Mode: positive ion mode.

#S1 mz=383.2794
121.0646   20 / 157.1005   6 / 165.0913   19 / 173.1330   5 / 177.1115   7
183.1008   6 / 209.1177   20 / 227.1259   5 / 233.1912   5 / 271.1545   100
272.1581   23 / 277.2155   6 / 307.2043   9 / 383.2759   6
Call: Tentatively Triton X-45(n=4), CC(C)(C)CC(C)(C)c1ccc(OCCOCCOCCOCCO)cc1 (C22H38O5, [M+H]+). Likely class: Benzene and substituted derivatives. Estimated probability 0.66. It comes off at 5.6 min.
Ranked candidates for C22H38O5 [M+H]+: Triton X-45(n=4), CC(C)(C)CC(C)(C)c1ccc(OCCOCCOCCOCCO)cc1: 0.66; CCCCCC(C)(C)c1ccc(OCCOCCOCCOCCO)cc1: 0.04; none of these: 0.30
Peaks: 383.2759 C22H39O5+ precursor; 277.2155 C18H29O2+; 271.1545 C14H23O5+; 233.1912 C16H25O+; 209.1177 C12H17O3+; 183.1008 C10H15O3+; 173.1330 C13H17+; 165.0913 C10H13O2+; 157.1005 C12H13+; 121.0646 C8H9O+

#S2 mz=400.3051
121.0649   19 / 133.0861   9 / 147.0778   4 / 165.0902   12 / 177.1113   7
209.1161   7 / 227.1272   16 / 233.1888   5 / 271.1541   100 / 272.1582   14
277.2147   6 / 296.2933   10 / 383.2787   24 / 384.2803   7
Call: Tentatively Triton X-45(n=4), CC(C)(C)CC(C)(C)c1ccc(OCCOCCOCCOCCO)cc1 (C22H38O5, [M+NH4]+). Estimated probability 0.66. It comes off at 5.6 min.
Ranked candidates for C22H38O5 [M+NH4]+: Triton X-45(n=4), CC(C)(C)CC(C)(C)c1ccc(OCCOCCOCCOCCO)cc1: 0.66; CCCCCC(C)(C)c1ccc(OCCOCCOCCOCCO)cc1: 0.03; none of these: 0.31
Peaks: 383.2787 C22H39O5+ (NH3 lost); 296.2933 C19H38NO+; 271.1541 C14H23O5+; 227.1272 C12H19O4+; 209.1161 C12H17O3+; 165.0902 C10H13O2+; 121.0649 C8H9O+

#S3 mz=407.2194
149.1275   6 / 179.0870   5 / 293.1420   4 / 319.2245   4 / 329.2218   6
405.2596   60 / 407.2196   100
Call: Best ion formula, uncertain: C24H32NaO4+. It comes off at 6.0 min.

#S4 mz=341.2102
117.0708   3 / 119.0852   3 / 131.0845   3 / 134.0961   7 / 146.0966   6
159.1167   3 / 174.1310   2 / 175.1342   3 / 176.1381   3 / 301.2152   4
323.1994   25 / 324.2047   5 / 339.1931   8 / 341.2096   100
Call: Tentatively (Ent-7alpha)-7-Hydroxy-8(14),15-pimaradien-19-oic acid, C=CC1(C)C=C2C(O)CC3C(C)(C(=O)O)CCCC3(C)C2CC1 (C20H30O3, [M+Na]+). This scan alone may not settle the call. Estimated probability 0.50. It comes off at 5.2 min.
Ranked candidates for C20H30O3 [M+Na]+: (Ent-7alpha)-7-Hydroxy-8(14),15-pimaradien-19-oic acid, C=CC1(C)C=C2C(O)CC3C(C)(C(=O)O)CCCC3(C)C2CC1: 0.50; none of these: 0.50
Peaks: 341.2096 C20H30NaO3+ precursor; 323.1994 C20H28NaO2+ (H2O lost); 159.1167 C12H15+; 131.0845 C10H11+; 119.0852 C9H11+; 117.0708 C9H9+

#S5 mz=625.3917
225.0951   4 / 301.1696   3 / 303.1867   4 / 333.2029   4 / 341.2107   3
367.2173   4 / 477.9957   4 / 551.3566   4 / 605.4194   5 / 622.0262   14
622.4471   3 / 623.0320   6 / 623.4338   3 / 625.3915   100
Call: Best ion formula, uncertain: C34H57O10+. This spectrum alone may not be enough to confirm it. It comes off at 5.4 min.

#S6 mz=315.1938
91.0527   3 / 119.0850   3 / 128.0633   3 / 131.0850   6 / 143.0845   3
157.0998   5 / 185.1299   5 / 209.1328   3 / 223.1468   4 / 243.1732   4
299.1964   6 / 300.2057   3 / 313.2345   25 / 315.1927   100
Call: The ion is C18H28NaO3+. Another ion of the same compound would help confirm this. Estimated probability 0.93. It comes off at 5.2 min.
Peaks: 315.1927 C18H28NaO3+ precursor; 209.1328 C16H17+; 143.0845 C11H11+; 131.0850 C10H11+; 119.0850 C9H11+

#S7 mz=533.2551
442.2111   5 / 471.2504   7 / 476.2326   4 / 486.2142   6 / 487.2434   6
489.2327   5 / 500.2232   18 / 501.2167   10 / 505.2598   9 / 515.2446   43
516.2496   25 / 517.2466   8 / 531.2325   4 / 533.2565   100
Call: Best ion formula, uncertain: C33H33N4O3+. Estimated probability 0.60. It comes off at 8.7 min.
Peaks: 533.2565 C33H33N4O3+ precursor; 516.2496 C33H32N4O2+•; 515.2446 C33H31N4O2+ (H2O lost); 505.2598 C32H33N4O2+ (CO lost); 500.2232 C32H28N4O2+•; 486.2142 C32H28N3O2+ (CH5NO lost); 476.2326 C31H30N3O2+ (C2H3NO lost); 442.2111 C27H28N3O3+ (C6H5N lost)

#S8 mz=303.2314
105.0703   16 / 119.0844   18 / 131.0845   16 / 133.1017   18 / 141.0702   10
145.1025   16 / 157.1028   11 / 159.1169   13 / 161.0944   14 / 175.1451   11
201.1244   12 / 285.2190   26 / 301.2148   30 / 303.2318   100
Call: The ion is C20H31O2+. It comes off at 5.6 min.

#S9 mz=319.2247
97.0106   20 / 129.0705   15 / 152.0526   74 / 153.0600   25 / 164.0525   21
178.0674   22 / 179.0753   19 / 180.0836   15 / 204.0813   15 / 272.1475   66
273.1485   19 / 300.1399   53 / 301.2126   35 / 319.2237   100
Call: Best ion formula, uncertain: C20H31O3+. This spectrum alone may not be enough to confirm it. It comes off at 5.4 min.

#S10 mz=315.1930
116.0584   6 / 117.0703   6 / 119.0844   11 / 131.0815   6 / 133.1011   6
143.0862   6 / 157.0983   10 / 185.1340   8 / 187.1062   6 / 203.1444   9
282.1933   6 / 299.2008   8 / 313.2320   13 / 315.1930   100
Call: Best ion formula, uncertain: C18H28NaO3+. It comes off at 5.3 min.

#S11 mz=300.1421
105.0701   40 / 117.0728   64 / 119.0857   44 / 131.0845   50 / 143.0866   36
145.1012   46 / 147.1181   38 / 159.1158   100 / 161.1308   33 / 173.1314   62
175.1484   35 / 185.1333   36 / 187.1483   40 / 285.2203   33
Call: Candidate ion formulas, none certain: C18H22NOS+, score 0.53. Top candidate: [M+H]+ of C18H21NOS. Assuming C18H22NOS+: assigned ions: 187.1483 C14H19+, 185.1333 C14H17+, 175.1484 C13H19+, 173.1314 C13H17+, 159.1158 C12H15+, 131.0845 C10H11+, 119.0857 C9H11+, 117.0728 C6H13S+, 105.0701 C8H9+. It comes off at 5.5 min.

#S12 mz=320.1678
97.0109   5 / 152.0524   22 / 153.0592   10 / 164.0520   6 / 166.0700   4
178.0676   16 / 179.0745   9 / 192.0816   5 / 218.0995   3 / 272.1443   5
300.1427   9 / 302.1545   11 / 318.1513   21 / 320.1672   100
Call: Best ion formula, uncertain: C18H26NO2S+. It comes off at 5.6 min.

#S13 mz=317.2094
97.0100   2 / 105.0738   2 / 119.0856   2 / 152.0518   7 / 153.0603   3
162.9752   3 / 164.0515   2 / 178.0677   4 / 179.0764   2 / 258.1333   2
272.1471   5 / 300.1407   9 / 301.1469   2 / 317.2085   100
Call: Best ion formula, uncertain: C18H30NaO3+. This scan alone may not settle the call. It comes off at 5.7 min.

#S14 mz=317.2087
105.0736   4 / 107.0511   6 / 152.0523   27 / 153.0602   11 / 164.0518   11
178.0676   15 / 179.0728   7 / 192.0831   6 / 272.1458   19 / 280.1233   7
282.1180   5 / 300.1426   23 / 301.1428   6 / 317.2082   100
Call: Best ion formula, uncertain: C18H30NaO3+. This scan alone may not settle the call. Some main peaks are unassigned, so the spectrum may be mixed. It comes off at 5.6 min.

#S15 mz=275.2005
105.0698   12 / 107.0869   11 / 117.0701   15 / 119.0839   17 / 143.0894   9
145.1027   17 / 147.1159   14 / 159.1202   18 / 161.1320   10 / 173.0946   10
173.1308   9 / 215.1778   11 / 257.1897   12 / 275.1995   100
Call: The ion is C18H27O2+. This scan alone may not settle the call. It comes off at 6.0 min.

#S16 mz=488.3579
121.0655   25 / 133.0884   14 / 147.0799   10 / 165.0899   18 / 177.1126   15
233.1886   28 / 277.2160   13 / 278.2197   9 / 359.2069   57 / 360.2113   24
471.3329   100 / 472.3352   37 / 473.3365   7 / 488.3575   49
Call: Likely CC(C)(C)CC(C)(C)c1ccc(OCCOCCOCCOCCOCCOCCO)cc1 (C26H46O7, [M+NH4]+). Likely class: Benzene and substituted derivatives. Estimated probability 0.74. It comes off at 5.5 min.
Ranked candidates for C26H46O7 [M+NH4]+: CC(C)(C)CC(C)(C)c1ccc(OCCOCCOCCOCCOCCOCCO)cc1: 0.74; none of these: 0.26
Peaks: 488.3575 C26H50NO7+ precursor; 471.3329 C26H47O7+ (NH3 lost); 359.2069 C18H31O7+ (piece *c1ccc(OCCOCCOCCOCCOCCOCCO)cc1); 233.1886 C16H25O+ (piece *CCOc1ccc(C(C)(C)CC(C)(C)C)cc1); 165.0899 C10H13O2+; 147.0799 C10H11O+; 121.0655 C8H9O+

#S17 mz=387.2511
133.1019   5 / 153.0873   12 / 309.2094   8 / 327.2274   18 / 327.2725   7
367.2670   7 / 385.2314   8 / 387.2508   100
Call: The ion is C22H36NaO4+. This scan alone may not settle the call. It comes off at 5.1 min.

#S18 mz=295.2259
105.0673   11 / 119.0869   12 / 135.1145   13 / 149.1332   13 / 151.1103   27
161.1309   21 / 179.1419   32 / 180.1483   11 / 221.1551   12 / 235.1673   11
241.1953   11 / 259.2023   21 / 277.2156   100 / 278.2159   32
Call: C18H31O3+; most likely C18H30O3 as [M+H]+. No structure assigned. It comes off at 6.1 min.

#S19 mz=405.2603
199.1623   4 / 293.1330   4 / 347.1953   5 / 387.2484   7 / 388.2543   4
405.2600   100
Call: Best ion formula, uncertain: C22H38NaO5+. This scan alone may not settle the call. It comes off at 5.8 min.

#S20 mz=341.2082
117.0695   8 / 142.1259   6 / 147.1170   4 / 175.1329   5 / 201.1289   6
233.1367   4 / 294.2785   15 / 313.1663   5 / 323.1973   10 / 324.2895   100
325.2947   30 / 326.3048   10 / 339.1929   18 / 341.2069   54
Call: Precursor loses H2O to 323.1973. Small ions: 117.0695 C9H9+. It comes off at 5.4 min.

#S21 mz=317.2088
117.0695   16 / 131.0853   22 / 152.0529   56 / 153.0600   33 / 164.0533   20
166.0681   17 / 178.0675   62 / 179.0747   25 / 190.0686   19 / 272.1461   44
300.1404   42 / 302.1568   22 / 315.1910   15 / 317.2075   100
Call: Best ion formula, uncertain: C18H30NaO3+. This scan alone may not settle the call. Some main peaks are unassigned, so the spectrum may be mixed. It comes off at 5.6 min.

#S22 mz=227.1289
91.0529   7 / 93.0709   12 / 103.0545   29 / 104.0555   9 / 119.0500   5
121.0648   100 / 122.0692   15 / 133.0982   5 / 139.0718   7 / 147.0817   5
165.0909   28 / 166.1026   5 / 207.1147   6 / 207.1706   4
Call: Small ions: 93.0709 C7H9+. Candidate ion formulas, none certain: C12H19O4+, score 0.35. It comes off at 5.6 min.

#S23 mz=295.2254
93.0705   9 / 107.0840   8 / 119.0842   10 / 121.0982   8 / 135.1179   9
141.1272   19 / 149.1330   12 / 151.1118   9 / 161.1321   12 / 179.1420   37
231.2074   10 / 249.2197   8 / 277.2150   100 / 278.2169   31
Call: C18H31O3+; most likely C18H30O3 as [M+H]+. No structure assigned. Estimated probability 0.86. It comes off at 6.1 min.
Peaks: 277.2150 C18H29O2+ (H2O lost); 249.2197 C17H29O+ (CH2O2 lost); 179.1420 C12H19O+; 161.1321 C12H17+; 151.1118 C10H15O+; 149.1330 C11H17+; 141.1272 C9H17O+; 135.1179 C10H15+; 93.0705 C7H9+

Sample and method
Organism: Cyanobacteria
Mass spectrometer: maXis
Dataset: Cyanobacteria Plate 32 33 34
Accession: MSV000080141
